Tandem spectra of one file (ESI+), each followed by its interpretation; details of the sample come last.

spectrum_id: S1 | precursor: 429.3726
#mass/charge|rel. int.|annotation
136.087|3|
137.096|5|C9H13O+
149.096|11|C10H13O+
151.074|3|
163.111|12|C11H15O+
164.083|17|C10H12O2+•
165.091|100|C10H13O2+
166.094|13|
173.131|3|
177.091|14|C11H13O2+
187.111|3|
191.105|10|
201.127|3|
203.106|3|
205.121|15|
219.137|7|C14H19O2+
233.151|3|
429.371|13|C29H49O2+ precursor
ID: C29H49O2+; most likely C29H48O2 as [M+H]+. No structure assigned. Class: Prenol lipids. Observed at 620 s.
Structure candidates for C29H48O2 [M+H]+, most likely first: 30% C=C(C)CCCC(C)CCCC(C)CCCC1(C)CCc2c(C)c(O)c(C)c(C)c2O1; 3% C=C(C)C(CCC(C)CCCC(C)C)CCC1(C)CCc2c(C)c(O)c(C)c(C)c2O1; 67% other

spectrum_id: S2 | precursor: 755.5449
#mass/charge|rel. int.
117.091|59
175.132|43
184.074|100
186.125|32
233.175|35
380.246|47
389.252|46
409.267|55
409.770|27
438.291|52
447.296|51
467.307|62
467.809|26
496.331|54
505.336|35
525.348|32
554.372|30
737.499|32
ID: Small ions: 117.091 C6H13O2+. Observed at 625 s.

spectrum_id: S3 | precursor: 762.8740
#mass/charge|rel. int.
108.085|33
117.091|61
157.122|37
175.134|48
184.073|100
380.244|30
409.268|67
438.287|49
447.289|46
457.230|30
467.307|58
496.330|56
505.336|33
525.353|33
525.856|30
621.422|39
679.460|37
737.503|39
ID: Small ions: 117.091 C6H13O2+. Observed at 626 s.

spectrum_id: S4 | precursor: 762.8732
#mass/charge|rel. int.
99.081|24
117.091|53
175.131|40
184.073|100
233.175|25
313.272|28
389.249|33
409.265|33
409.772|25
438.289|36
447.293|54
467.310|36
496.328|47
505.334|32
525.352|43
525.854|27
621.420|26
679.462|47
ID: Small ions: 117.091 C6H13O2+, 99.081 C6H11O+. Observed at 627 s.

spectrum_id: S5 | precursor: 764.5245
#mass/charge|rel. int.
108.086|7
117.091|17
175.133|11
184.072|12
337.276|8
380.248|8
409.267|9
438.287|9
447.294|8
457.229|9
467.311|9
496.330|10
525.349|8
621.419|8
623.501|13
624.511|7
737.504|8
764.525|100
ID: Best ion formula, uncertain: C43H75NO8P+. Observed at 630 s.

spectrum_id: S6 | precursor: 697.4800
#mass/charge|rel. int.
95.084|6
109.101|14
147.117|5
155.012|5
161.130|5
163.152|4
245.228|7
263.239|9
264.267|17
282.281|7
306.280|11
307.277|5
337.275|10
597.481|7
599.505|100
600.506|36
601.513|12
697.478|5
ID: Best ion formula, uncertain: C39H70O8P+. A better scan would help confirm this. Observed at 630 s.

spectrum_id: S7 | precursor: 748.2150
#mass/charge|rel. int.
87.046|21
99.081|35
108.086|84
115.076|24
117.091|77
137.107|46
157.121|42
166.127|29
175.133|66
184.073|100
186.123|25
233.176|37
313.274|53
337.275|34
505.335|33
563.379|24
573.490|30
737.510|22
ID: Small ions: 137.107 C8H13N2+, 117.091 C6H13O2+, 99.081 C6H11O+. Observed at 630 s.

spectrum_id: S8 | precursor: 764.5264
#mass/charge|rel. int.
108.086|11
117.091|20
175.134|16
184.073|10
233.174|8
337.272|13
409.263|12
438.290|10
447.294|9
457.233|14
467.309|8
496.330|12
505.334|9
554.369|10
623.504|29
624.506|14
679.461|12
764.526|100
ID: Precursor loses C2H8NO4P to 623.504. Small ions: 117.091 C6H13O2+. Observed at 631 s.

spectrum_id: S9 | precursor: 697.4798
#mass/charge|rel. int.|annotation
95.085|6|C7H11+
109.101|6|C8H13+
123.116|6|
137.130|6|
175.150|5|
184.072|9|
245.228|6|
263.238|16|C18H31O+
264.240|5|
264.266|5|
282.277|5|
306.281|21|
307.282|8|
337.274|18|C21H37O3+
597.486|11|C39H65O4+
599.502|100|C39H67O4+
600.506|46|
601.511|16|
ID: C39H70O8P+; most likely C39H69O8P as [M+H]+. No structure assigned. Class: Glycerophospholipids. A better scan would help confirm this. Observed at 632 s.

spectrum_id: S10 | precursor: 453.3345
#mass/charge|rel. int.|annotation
186.994|4|
187.037|100|C9H8NaO3+
188.041|14|
453.334|12|C28H46NaO3+ precursor
ID: Best ion formula, uncertain: C28H46NaO3+. This ion alone may not settle the call. Observed at 633 s.

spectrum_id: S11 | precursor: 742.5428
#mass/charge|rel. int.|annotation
115.076|10|C6H11O2+
117.093|24|
175.133|17|C9H19O3+
184.074|44|C5H15NO4P+
306.279|95|C20H36NO+
307.279|18|
308.293|100|
309.298|20|
313.274|16|C19H37O3+
337.275|47|C21H37O3+
338.278|10|
339.290|27|C24H37N+•
433.228|28|
434.234|25|
573.490|16|C40H63NO+•
599.505|17|
601.516|18|C39H69O4+
739.504|10|
ID: Best ion formula, uncertain: C41H77NO8P+. Class: Glycerophospholipids. Observed at 635 s.

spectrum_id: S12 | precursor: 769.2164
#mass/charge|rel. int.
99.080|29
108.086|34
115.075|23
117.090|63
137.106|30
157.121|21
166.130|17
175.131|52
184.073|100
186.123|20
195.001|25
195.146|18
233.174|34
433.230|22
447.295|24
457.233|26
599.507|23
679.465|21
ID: Small ions: 115.075 C6H11O2+. Observed at 635 s.

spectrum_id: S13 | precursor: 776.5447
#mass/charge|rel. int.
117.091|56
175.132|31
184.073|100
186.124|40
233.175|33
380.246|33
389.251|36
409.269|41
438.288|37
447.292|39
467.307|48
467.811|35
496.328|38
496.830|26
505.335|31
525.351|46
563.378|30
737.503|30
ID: Probably PS 35:1, C41H78NO10P, as [M+H]+. Observed at 640 s.

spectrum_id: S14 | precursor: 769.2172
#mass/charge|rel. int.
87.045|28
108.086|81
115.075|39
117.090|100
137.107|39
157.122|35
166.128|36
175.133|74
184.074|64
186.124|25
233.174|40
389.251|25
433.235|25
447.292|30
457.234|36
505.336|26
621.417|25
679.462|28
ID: Small ions: 157.122 C9H17O2+, 137.107 C8H13N2+, 115.075 C6H11O2+. Observed at 641 s.

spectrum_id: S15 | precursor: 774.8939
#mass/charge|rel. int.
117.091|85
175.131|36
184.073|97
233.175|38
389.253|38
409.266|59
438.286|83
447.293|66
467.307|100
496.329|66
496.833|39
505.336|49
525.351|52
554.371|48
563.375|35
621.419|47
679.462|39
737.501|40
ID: Small ions: 117.091 C6H13O2+. Observed at 641 s.

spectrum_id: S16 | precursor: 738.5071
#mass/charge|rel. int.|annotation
120.966|5|
195.003|6|C3H9NaO6P+
306.279|46|C20H36NO+
307.284|10|
308.294|44|C20H38NO+
313.270|11|
337.271|13|C19H38NaO3+
339.290|9|
415.223|6|
426.240|9|C22H37NO5P+
433.234|100|C21H38O7P+
434.237|18|
457.232|8|C21H39NaO7P+
597.490|5|
598.493|5|
599.506|9|
601.525|6|
738.507|15|C39H74NNaO8P+ precursor
ID: [M+Na]+ of C39H74NO8P; probably LNAPE 16:0/N-18:2, CCCCCC=CCC=CCCCCCCCC(=O)NCCOP(=O)(O)OCC(O)COC(=O)CCCCCCCCCCCCCCC or a near isomer. Class: Glycerophospholipids. Observed at 642 s.
Structure candidates for C39H74NO8P [M+Na]+, most likely first: 78% LNAPE 16:0/N-18:2, CCCCCC=CCC=CCCCCCCCC(=O)NCCOP(=O)(O)OCC(O)COC(=O)CCCCCCCCCCCCCCC; 22% other

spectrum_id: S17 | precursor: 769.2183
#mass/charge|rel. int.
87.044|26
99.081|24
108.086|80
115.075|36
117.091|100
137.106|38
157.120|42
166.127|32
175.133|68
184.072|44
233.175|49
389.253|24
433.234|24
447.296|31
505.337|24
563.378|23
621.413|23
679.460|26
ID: Small ions: 117.091 C6H13O2+, 115.075 C6H11O2+, 99.081 C6H11O+, 87.044 C4H7O2+. Observed at 643 s.

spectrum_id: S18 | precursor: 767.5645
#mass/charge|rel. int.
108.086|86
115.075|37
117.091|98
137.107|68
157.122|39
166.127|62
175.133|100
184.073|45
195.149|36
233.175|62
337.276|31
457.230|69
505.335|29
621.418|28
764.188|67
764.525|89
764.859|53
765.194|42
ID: Small ions: 117.091 C6H13O2+. Observed at 643 s.

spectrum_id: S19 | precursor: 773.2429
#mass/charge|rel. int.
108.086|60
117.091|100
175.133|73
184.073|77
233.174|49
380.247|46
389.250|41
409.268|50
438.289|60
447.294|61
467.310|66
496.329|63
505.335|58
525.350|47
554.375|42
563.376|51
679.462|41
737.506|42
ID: Small ions: 117.091 C6H13O2+. Observed at 645 s.

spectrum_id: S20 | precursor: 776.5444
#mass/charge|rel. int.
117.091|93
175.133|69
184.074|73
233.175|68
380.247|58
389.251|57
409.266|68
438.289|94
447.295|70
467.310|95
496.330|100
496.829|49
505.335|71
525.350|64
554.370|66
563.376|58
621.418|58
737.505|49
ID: Best ion formula, uncertain: C41H79NO10P+. A better scan would help confirm this. Observed at 646 s.

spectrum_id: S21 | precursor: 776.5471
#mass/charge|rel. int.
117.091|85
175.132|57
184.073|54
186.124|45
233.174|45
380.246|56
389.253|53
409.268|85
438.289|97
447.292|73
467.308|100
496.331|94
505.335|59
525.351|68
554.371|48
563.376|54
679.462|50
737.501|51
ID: Best ion formula, uncertain: C41H79NO10P+. A better scan would help confirm this. Observed at 648 s.

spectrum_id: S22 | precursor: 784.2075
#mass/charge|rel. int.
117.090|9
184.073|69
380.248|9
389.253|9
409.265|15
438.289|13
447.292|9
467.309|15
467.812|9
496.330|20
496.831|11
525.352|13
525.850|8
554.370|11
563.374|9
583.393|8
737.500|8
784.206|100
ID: No annotation. Observed at 648 s.

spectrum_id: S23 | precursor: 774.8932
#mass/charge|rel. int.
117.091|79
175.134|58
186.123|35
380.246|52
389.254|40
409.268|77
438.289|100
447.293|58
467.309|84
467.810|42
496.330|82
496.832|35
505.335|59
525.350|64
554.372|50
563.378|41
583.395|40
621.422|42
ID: Small ions: 117.091 C6H13O2+. Observed at 649 s.

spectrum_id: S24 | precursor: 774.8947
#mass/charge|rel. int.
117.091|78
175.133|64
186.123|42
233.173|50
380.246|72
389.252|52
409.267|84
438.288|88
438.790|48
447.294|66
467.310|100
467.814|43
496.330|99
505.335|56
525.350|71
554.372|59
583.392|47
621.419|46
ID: Small ions: 117.091 C6H13O2+. Observed at 651 s.

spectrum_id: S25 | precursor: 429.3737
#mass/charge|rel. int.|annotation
135.079|3|
136.088|4|
137.096|5|C9H13O+
149.096|9|C10H13O+
151.074|3|
163.112|11|C11H15O+
164.083|14|C10H12O2+•
165.091|100|C10H13O2+
166.094|11|
167.070|5|
175.111|4|C12H15O+
177.091|13|C11H13O2+
179.107|3|
191.109|13|
205.122|14|C13H17O2+
219.137|6|C14H19O2+
247.167|3|
429.374|14|C29H49O2+ precursor
ID: C29H49O2+; most likely C29H48O2 as [M+H]+. No structure assigned. Class: Prenol lipids. Observed at 652 s.
Structure candidates for C29H48O2 [M+H]+, most likely first: 30% C=C(C)CCCC(C)CCCC(C)CCCC1(C)CCc2c(C)c(O)c(C)c(C)c2O1; 3% C=C(C)C(CCC(C)CCCC(C)C)CCC1(C)CCc2c(C)c(O)c(C)c(C)c2O1; 67% other

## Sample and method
Source given for the study: food metagenome
Instrument: maXis
Preparation in this study: Ethanol extraction of food samples; C18 reversed-phase UHPLC on a Bruker maXis Impact, positive-mode LC-MS/MS.
Run details: food group: Other_meats_based_zoo; material: chicken 16lbs healthy adult original zoo #50; method: C18 RP-UHPLC, positive mode, maXis Impact; extract: ethanol
Project: GFOP - Food - Plate15 grain
